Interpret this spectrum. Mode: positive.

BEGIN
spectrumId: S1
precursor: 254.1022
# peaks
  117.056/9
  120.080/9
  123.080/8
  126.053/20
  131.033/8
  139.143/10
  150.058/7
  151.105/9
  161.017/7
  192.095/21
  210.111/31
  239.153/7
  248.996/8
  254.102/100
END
Tentative composition C12H16NO5+. tR 50 s.

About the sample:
Organism: Mus musculus
Acquired on: Bruker impact HD (Q-TOF)
Preparation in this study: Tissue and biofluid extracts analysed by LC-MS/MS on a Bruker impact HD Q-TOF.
This injection: time: embryonic day 17.5; material: urine; treatment: poly(I:C) (maternal immune stimulation)
Project: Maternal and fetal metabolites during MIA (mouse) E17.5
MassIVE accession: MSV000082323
